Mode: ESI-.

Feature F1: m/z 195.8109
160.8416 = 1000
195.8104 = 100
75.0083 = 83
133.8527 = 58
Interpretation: Reads as inorganic or metal-containing ion. A better scan would help confirm this. RT 345 s. Collision energy 35.

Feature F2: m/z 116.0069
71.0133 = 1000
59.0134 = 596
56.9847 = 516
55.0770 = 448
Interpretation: Best ion formula, uncertain: C4H3O4-. The selected precursor is its M+1 isotope peak. The spectrum may be mixed. RT 345 s. Collision energy 35.

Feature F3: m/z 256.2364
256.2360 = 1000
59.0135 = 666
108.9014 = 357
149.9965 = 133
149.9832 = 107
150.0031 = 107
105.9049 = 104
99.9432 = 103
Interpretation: Composition C16H31O2-; not identified further. The selected precursor is its M+1 isotope peak. RT 345 s. Collision energy 35.

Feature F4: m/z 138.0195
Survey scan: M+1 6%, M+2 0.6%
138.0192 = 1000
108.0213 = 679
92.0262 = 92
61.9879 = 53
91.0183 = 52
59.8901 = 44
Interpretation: C6H4NO3-; most likely C6H5NO3 as [M-H]-. No structure assigned. RT 346 s. Collision energy 35.

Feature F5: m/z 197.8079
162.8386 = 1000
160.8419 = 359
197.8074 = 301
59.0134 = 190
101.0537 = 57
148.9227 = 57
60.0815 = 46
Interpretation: Reads as inorganic or metal-containing ion. RT 346 s. Collision energy 35.

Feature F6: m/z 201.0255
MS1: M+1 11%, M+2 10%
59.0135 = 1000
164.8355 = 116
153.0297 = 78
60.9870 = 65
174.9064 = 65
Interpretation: Unassigned. RT 346 s. Collision energy 35.

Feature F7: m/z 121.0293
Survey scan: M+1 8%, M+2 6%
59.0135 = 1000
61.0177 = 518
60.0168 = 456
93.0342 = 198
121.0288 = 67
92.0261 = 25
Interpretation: C7H5O2-; most likely C7H6O2 as [M-H]-. No structure assigned. RT 347 s. Collision energy 35.

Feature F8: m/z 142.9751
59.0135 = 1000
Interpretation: Best ion formula, uncertain: C2H4ClO5-. This ion alone may not settle the call. The spectrum may be mixed. RT 347 s. Collision energy 35.

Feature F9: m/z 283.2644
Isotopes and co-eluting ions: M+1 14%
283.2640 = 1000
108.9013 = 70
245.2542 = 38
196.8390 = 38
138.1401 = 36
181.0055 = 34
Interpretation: Best ion formula, uncertain: C18H35O2-. RT 348 s. Collision energy 35.

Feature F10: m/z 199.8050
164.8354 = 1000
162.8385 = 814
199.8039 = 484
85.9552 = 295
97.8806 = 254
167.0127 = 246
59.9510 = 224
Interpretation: Reads as inorganic or metal-containing ion. RT 348 s. Collision energy 35.

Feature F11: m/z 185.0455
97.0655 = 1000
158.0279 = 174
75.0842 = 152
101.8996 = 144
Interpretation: C8H9O5-; most likely C8H10O5 as [M-H]-. No structure assigned. The spectrum may be mixed. RT 348 s. Collision energy 35.
Peaks:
97.0655 C6H9O- loss of C2O4

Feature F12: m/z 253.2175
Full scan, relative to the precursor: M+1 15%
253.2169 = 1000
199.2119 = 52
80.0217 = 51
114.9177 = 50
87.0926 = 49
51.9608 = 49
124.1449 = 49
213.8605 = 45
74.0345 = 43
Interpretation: Best ion formula, uncertain: C16H29O2-. RT 350 s. Collision energy 35.

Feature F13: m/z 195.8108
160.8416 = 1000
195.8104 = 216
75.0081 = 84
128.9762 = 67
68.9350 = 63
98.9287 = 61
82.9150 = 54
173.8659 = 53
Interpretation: Reads as inorganic or metal-containing ion. RT 350 s. Collision energy 35.

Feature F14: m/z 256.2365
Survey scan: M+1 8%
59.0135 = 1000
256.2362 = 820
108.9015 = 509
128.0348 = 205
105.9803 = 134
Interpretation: C16H31O2-; most likely C16H32O2 as [M-H]-. No structure assigned. Likely class: Fatty Acyls. The selected precursor is its M+1 isotope peak. RT 350 s. Collision energy 35.

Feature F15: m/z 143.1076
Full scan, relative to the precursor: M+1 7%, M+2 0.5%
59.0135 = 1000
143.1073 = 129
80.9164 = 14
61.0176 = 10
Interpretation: C8H15O2-; most likely C8H16O2 as [M-H]-. No structure assigned. RT 351 s. Collision energy 35.
Peaks:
59.0135 C2H3O2- loss of C6H12
143.1073 C8H15O2- (precursor)
Possible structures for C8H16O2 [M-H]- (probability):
octanoate, CCCCCCCC(=O)O (27%)
Hexyl acetate, CCCCCCOC(C)=O (6%)
something else (67%)

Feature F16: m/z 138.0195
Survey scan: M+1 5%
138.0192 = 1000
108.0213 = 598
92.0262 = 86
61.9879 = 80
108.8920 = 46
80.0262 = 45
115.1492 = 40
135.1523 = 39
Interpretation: Composition C6H4NO3-; not identified further. RT 351 s. Collision energy 35.

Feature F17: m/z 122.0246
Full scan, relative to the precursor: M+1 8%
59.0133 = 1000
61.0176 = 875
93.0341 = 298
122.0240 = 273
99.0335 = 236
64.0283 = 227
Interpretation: Best ion formula, uncertain: C6H4NO2-. A better scan would help confirm this. RT 352 s. Collision energy 35.

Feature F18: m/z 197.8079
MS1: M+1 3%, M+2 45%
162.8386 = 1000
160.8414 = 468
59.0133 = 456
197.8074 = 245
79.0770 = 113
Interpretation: Reads as inorganic or metal-containing ion. RT 352 s. Collision energy 35.

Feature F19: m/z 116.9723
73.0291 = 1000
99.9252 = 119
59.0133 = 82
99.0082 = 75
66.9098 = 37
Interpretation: Not annotated. The spectrum may be mixed. RT 352 s. Collision energy 35.

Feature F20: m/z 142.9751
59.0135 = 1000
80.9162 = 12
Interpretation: Best ion formula, uncertain: C2H4ClO5-. This ion alone may not settle the call. The spectrum may be mixed. RT 352 s. Collision energy 35.

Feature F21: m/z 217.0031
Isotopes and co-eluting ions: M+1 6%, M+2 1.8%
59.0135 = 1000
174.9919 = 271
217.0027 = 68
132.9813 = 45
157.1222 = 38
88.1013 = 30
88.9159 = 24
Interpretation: Mass differences fit C2H2O to 174.9919. RT 353 s. Collision energy 35.

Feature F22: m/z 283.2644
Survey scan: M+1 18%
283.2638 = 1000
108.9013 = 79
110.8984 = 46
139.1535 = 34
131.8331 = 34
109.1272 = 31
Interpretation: Best ion formula, uncertain: C18H35O2-. A better scan would help confirm this. RT 353 s. Collision energy 35.

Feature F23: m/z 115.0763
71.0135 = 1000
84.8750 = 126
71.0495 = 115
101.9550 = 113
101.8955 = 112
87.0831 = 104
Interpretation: Best ion formula, uncertain: C6H11O2-. The spectrum may be mixed. RT 354 s. Collision energy 35.
Peaks:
71.0135 C3H3O2- loss of C3H8
71.0495 C4H7O- loss of C2H4O

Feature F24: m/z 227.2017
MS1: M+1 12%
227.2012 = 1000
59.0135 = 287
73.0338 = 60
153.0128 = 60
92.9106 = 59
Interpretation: C14H27O2-; most likely C14H28O2 as [M-H]-. No structure assigned. RT 354 s. Collision energy 35.
Peaks:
59.0135 C2H3O2- loss of C12H24
227.2012 C14H27O2- (precursor)

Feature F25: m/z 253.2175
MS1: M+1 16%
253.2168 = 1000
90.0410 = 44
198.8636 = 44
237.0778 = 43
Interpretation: Best ion formula, uncertain: C16H29O2-. RT 355 s. Collision energy 35.

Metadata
Source: Vibrio cholerae
Instrument: Thermo Fusion Orbitrap
Material: bacterial cells
Strain: N16961 background
Method: hilic neg
This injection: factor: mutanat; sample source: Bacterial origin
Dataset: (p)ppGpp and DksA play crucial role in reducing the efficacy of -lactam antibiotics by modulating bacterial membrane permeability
